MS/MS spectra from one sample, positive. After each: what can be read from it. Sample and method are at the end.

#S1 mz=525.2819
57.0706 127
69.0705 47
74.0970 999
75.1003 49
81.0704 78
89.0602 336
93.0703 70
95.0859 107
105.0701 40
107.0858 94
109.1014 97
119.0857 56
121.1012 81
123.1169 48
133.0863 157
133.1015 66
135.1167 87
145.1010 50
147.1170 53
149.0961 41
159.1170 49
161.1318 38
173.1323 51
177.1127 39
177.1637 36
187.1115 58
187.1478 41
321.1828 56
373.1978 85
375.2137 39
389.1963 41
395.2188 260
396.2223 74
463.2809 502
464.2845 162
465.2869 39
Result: Tentative composition C29H42NaO7+. Another ion of the same compound would help confirm this. Retention 593 s.

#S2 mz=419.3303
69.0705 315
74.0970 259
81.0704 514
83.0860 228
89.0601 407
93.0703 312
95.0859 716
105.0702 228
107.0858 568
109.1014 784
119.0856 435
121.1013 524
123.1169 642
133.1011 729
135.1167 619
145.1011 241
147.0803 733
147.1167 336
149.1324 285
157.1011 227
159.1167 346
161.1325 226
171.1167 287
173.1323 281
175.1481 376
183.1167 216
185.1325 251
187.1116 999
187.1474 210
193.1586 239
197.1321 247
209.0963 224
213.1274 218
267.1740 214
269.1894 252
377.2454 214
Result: Tentative composition C30H43O+. A better scan would help confirm this. Retention 593 s.
Fragment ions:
- 269.1894: C19H25O+
- 267.1740: C19H23O+
- 213.1274: C15H17O+
- 209.0963: C15H13O+
- 197.1321: C15H17+
- 193.1586: C13H21O+
- 187.1474: C14H19+
- 187.1116: C13H15O+
- 185.1325: C14H17+
- 183.1167: C14H15+
- 175.1481: C13H19+
- 173.1323: C13H17+
- 171.1167: C13H15+
- 161.1325: C12H17+
- 159.1167: C12H15+
- 157.1011: C12H13+
- 149.1324: C11H17+
- 147.1167: C11H15+
- 147.0803: C10H11O+
- 145.1011: C11H13+
- 123.1169: C9H15+
- 119.0856: C9H11+
- 109.1014: C8H13+
- 107.0858: C8H11+
- 105.0702: C8H9+
- 95.0859: C7H11+
- 93.0703: C7H9+
- 83.0860: C6H11+
- 81.0704: C6H9+
- 69.0705: C5H9+

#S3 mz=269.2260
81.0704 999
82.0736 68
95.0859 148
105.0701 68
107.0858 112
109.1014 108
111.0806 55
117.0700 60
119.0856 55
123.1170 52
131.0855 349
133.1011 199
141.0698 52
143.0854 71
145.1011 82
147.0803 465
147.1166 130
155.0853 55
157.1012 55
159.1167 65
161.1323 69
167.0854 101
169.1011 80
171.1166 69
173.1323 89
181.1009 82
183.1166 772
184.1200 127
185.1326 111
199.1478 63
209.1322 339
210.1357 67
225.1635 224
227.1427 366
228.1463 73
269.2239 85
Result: Tentative composition C20H29+. Retention 593 s.
Fragment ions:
- 269.2239: C20H29+ (precursor)
- 225.1635: C17H21+ loss of C3H8
- 199.1478: C15H19+ loss of C5H10
- 185.1326: C14H17+ loss of C6H12
- 183.1166: C14H15+ loss of C6H14
- 173.1323: C13H17+ loss of C7H12
- 171.1166: C13H15+ loss of C7H14
- 169.1011: C13H13+
- 161.1323: C12H17+
- 159.1167: C12H15+
- 157.1012: C12H13+
- 155.0853: C12H11+
- 147.1166: C11H15+
- 145.1011: C11H13+
- 143.0854: C11H11+
- 141.0698: C11H9+
- 131.0855: C10H11+
- 123.1170: C9H15+
- 119.0856: C9H11+
- 117.0700: C9H9+
- 109.1014: C8H13+
- 107.0858: C8H11+
- 105.0701: C8H9+
- 95.0859: C7H11+
- 81.0704: C6H9+

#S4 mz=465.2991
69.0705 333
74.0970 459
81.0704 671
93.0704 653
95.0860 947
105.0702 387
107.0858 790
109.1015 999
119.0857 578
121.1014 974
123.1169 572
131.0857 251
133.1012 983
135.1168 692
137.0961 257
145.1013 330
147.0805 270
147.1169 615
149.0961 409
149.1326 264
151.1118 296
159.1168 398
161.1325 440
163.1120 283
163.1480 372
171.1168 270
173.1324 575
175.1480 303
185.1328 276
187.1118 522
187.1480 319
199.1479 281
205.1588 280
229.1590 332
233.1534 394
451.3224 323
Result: By mass alone: 173.1324 C13H17+, 171.1168 C13H15+, 163.1480 C12H19+, 163.1120 C11H15O+, 161.1325 C12H17+, 159.1168 C12H15+, 151.1118 C10H15O+, 149.1326 C11H17+, 149.0961 C10H13O+, 147.1169 C11H15+, 145.1013 C11H13+, 137.0961 C9H13O+, 131.0857 C10H11+, 123.1169 C9H15+, 119.0857 C9H11+, 109.1015 C8H13+, 107.0858 C8H11+, 105.0702 C8H9+, 95.0860 C7H11+, 93.0704 C7H9+, 81.0704 C6H9+. Retention 593 s.

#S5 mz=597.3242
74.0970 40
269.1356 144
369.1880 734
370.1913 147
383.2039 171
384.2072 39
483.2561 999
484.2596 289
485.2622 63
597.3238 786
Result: Tentative composition C29H50NaO11+. Retention 594 s.
Fragment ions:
- 597.3238: C29H50NaO11+ (precursor)
- 483.2561: C23H40NaO9+
- 383.2039: C18H32NaO7+
- 369.1880: C17H30NaO7+
- 269.1356: C12H22NaO5+

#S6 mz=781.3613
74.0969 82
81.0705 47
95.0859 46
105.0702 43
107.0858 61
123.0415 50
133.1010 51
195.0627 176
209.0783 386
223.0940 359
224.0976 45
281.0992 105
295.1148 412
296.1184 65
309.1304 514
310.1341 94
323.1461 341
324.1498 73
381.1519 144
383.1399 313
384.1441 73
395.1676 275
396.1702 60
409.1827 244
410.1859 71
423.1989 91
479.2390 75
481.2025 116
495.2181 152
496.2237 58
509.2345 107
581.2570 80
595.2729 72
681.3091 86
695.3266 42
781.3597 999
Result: By mass alone: 107.0858 C8H11+, 105.0702 C8H9+, 95.0859 C7H11+, 74.0969 C4H12N+. Retention 595 s.

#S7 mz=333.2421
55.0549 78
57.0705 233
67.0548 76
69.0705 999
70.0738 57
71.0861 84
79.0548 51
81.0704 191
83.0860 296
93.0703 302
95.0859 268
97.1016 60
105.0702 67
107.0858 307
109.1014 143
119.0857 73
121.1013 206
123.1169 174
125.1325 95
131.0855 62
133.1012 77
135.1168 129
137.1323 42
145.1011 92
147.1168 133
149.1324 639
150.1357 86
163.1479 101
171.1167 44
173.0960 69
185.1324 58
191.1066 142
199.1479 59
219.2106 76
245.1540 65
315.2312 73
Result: C21H33O3+; most likely C21H32O3 as [M+H]+. No structure assigned. Likely class: Prenol lipids. Retention 595 s.
Fragment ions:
- 245.1540: C16H21O2+ loss of C5H12O
- 219.2106: C16H27+
- 199.1479: C15H19+
- 191.1066: C12H15O2+
- 185.1324: C14H17+
- 173.0960: C12H13O+
- 171.1167: C13H15+
- 163.1479: C12H19+
- 149.1324: C11H17+
- 147.1168: C11H15+
- 145.1011: C11H13+
- 137.1323: C10H17+
- 131.0855: C10H11+
- 125.1325: C9H17+
- 123.1169: C9H15+
- 119.0857: C9H11+
- 109.1014: C8H13+
- 107.0858: C8H11+
- 105.0702: C8H9+
- 97.1016: C7H13+
- 95.0859: C7H11+
- 93.0703: C7H9+
- 83.0860: C6H11+
- 81.0704: C6H9+
- 79.0548: C6H7+
- 71.0861: C5H11+
- 69.0705: C5H9+
- 67.0548: C5H7+
- 57.0705: C4H9+
- 55.0549: C4H7+
Structure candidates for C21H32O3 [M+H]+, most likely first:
- 0.33 Demethylincisterol A3, CC(C)C(C)C=CC(C)C1CCC2C3=CC(=O)OC3(O)CCC21C
- 0.12 Camphosterol A, CC(C=CC(C)C1CCC2C3=CC(=O)OC3CCC21C)C(C)CO
- 0.05 Fusariumin C, CCC(C)C(C)C=CC(C)C1CCC2=C(C(=O)O)C(=O)CCC21C
- 0.05 Fusosteride A, CC(C)C(C)C=CC(C)C1CCC2=C(CC(=O)O)C(=O)CCC21C
- 0.45 something else

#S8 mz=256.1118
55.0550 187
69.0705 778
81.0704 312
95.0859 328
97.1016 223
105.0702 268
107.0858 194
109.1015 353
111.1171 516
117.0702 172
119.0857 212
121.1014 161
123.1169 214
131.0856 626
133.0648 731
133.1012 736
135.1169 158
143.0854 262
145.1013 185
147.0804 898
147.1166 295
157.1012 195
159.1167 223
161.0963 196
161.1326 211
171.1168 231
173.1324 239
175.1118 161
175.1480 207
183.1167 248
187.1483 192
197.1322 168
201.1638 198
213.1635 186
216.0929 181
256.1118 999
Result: By mass alone: 161.1326 C12H17+, 145.1013 C11H13+, 131.0856 C10H11+, 123.1169 C9H15+, 119.0857 C9H11+, 117.0702 C9H9+, 111.1171 C8H15+, 109.1015 C8H13+, 107.0858 C8H11+, 105.0702 C8H9+, 97.1016 C7H13+, 95.0859 C7H11+, 81.0704 C6H9+. Retention 596 s.

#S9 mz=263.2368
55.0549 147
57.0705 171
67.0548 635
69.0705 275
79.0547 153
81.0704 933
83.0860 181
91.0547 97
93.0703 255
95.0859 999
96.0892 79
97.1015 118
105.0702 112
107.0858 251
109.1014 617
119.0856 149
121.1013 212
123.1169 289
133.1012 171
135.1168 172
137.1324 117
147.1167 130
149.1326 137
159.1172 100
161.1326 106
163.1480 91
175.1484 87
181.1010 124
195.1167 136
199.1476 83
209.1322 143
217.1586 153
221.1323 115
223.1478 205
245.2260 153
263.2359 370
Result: Composition C18H31O+; not identified further. Likely class: Fatty Acyls. Retention 596 s.
Fragment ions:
- 263.2359: C18H31O+ (precursor)
- 245.2260: C18H29+ loss of H2O
- 175.1484: C13H19+ loss of C5H12O
- 163.1480: C12H19+
- 161.1326: C12H17+
- 149.1326: C11H17+
- 147.1167: C11H15+
- 137.1324: C10H17+
- 123.1169: C9H15+
- 119.0856: C9H11+
- 109.1014: C8H13+
- 107.0858: C8H11+
- 105.0702: C8H9+
- 97.1015: C7H13+
- 95.0859: C7H11+
- 93.0703: C7H9+
- 91.0547: C7H7+
- 83.0860: C6H11+
- 81.0704: C6H9+
- 79.0547: C6H7+
- 69.0705: C5H9+
- 67.0548: C5H7+
- 57.0705: C4H9+
- 55.0549: C4H7+

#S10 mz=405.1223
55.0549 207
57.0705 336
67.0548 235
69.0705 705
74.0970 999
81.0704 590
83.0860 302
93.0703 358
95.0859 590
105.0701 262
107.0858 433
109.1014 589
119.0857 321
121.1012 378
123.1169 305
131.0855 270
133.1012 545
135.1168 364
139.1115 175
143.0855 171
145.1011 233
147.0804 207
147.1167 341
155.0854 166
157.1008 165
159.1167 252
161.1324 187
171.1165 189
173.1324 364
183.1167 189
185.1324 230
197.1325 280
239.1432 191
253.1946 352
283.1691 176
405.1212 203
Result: C22H23NaO4P+; most likely C22H23O4P as [M+Na]+. No structure assigned. Likely class: Organic phosphoric acids and derivatives. Another ion of the same compound would help confirm this. Retention 596 s.
Fragment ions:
- 405.1212: C22H23NaO4P+ (precursor)
- 239.1432: C17H19O+
- 197.1325: C15H17+
- 185.1324: C14H17+
- 183.1167: C14H15+
- 173.1324: C13H17+
- 171.1165: C13H15+
- 161.1324: C12H17+
- 159.1167: C12H15+
- 157.1008: C12H13+
- 155.0854: C12H11+
- 147.1167: C11H15+
- 147.0804: C10H11O+
- 145.1011: C11H13+
- 143.0855: C11H11+
- 139.1115: C9H15O+
- 131.0855: C10H11+
- 123.1169: C9H15+
- 119.0857: C9H11+
- 109.1014: C8H13+
- 107.0858: C8H11+
- 105.0701: C8H9+
- 95.0859: C7H11+
- 93.0703: C7H9+
- 83.0860: C6H11+
- 81.0704: C6H9+
- 69.0705: C5H9+
- 67.0548: C5H7+
- 57.0705: C4H9+
- 55.0549: C4H7+

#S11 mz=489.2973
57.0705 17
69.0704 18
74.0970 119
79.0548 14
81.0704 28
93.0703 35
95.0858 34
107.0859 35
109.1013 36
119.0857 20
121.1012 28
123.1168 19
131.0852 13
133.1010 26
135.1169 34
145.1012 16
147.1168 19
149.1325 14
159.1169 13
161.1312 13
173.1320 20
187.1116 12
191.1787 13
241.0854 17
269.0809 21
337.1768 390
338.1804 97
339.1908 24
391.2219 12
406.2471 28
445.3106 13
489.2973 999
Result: Composition C30H42NaO4+; not identified further. Another ion of the same compound would help confirm this. Retention 597 s.

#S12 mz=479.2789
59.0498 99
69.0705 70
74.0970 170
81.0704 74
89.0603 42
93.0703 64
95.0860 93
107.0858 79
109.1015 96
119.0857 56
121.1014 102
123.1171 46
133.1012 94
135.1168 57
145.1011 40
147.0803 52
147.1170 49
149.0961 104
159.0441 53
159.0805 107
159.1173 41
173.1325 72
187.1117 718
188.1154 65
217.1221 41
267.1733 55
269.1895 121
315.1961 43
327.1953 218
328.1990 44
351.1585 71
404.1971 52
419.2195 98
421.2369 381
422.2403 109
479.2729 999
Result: By mass alone: 173.1325 C13H17+, 159.1173 C12H15+, 149.0961 C10H13O+, 147.1170 C11H15+, 147.0803 C10H11O+, 145.1011 C11H13+, 123.1171 C9H15+, 119.0857 C9H11+, 109.1015 C8H13+, 107.0858 C8H11+, 95.0860 C7H11+, 93.0703 C7H9+, 81.0704 C6H9+. Retention 597 s.

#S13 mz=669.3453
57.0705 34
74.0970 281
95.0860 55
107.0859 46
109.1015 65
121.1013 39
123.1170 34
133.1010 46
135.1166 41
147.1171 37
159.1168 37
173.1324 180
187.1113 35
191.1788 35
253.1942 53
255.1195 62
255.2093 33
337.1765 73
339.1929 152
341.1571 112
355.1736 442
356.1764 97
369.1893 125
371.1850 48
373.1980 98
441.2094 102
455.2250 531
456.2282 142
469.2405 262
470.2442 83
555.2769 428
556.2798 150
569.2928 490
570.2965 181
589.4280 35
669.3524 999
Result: By mass alone: 173.1324 C13H17+, 159.1168 C12H15+, 147.1171 C11H15+, 123.1170 C9H15+, 109.1015 C8H13+, 107.0859 C8H11+, 95.0860 C7H11+. Retention 597 s.

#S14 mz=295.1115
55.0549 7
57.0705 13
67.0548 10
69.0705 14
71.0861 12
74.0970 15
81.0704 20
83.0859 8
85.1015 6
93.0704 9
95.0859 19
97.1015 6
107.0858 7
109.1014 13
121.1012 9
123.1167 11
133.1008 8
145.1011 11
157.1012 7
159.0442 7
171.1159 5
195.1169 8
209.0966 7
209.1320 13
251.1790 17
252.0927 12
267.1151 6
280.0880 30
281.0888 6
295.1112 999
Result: By mass alone: 157.1012 C12H13+, 145.1011 C11H13+, 123.1167 C9H15+, 109.1014 C8H13+, 107.0858 C8H11+, 97.1015 C7H13+, 95.0859 C7H11+, 93.0704 C7H9+, 85.1015 C6H13+, 83.0859 C6H11+, 81.0704 C6H9+, 71.0861 C5H11+, 67.0548 C5H7+. Retention 598 s.

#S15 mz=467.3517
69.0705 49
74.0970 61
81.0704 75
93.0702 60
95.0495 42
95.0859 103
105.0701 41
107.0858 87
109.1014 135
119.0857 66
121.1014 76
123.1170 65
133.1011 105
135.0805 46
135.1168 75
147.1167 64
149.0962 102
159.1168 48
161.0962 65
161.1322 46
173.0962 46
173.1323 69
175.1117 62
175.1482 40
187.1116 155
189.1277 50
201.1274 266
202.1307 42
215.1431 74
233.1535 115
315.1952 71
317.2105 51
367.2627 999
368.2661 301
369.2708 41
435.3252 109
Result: Tentative composition C31H47O3+. Retention 598 s.
Fragment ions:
- 435.3252: C30H43O2+ loss of CH4O
- 367.2627: C25H35O2+
- 317.2105: C20H29O3+
- 315.1952: C20H27O3+
- 233.1535: C15H21O2+
- 215.1431: C15H19O+
- 201.1274: C14H17O+
- 189.1277: C13H17O+
- 187.1116: C13H15O+
- 175.1482: C13H19+
- 175.1117: C12H15O+
- 173.1323: C13H17+
- 173.0962: C12H13O+
- 161.1322: C12H17+
- 161.0962: C11H13O+
- 159.1168: C12H15+
- 149.0962: C10H13O+
- 147.1167: C11H15+
- 135.0805: C9H11O+
- 123.1170: C9H15+
- 119.0857: C9H11+
- 109.1014: C8H13+
- 107.0858: C8H11+
- 105.0701: C8H9+
- 95.0859: C7H11+
- 95.0495: C6H7O+
- 93.0702: C7H9+
- 81.0704: C6H9+
- 69.0705: C5H9+

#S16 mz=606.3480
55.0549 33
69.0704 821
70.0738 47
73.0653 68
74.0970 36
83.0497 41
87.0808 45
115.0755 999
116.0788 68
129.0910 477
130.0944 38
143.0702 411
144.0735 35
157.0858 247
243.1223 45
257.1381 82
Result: Tentative composition C29H52NO12+. Retention 598 s.
Fragment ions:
- 257.1381: C13H21O5+
- 243.1223: C12H19O5+
- 157.0858: C8H13O3+
- 143.0702: C7H11O3+
- 129.0910: C7H13O2+
- 115.0755: C6H11O2+
- 87.0808: C5H11O+
- 83.0497: C5H7O+
- 73.0653: C4H9O+
- 69.0704: C5H9+

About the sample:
Source given for the study: environmental samples
Acquired on: Q Exactive HF
Preparation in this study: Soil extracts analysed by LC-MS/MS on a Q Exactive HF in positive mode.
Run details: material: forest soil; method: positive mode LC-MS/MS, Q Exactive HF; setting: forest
Data set: Tuebingen Forest Soil Meta-Metabolome
